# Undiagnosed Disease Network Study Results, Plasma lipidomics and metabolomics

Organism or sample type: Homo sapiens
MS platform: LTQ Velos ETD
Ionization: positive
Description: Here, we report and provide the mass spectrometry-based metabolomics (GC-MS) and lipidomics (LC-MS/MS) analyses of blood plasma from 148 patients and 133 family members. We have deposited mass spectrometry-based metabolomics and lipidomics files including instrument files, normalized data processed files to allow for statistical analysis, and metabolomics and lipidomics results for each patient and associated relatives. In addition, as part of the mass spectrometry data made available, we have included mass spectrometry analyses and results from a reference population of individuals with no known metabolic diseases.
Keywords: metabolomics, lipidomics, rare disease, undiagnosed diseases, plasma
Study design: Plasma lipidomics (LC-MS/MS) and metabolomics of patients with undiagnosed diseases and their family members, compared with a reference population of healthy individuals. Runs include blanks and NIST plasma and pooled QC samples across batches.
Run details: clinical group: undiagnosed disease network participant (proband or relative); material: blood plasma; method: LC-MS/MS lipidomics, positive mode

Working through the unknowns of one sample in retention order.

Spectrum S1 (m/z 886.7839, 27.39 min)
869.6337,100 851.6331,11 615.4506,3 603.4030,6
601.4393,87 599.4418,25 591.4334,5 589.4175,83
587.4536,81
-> Ion formula probably C56H104NO6+. Much of the strong signal is not assigned to this ion.

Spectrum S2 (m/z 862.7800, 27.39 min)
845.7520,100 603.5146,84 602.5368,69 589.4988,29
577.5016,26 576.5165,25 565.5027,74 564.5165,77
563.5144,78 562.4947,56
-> Ion formula probably C54H102NO6+. What was isolated is the M+2 isotope of that ion.

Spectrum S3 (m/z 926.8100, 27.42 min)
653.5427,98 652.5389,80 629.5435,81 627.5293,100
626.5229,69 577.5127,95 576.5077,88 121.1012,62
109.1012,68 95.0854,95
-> Composition C59H106NO6+; not identified further. What was isolated is the M+2 isotope of that ion.
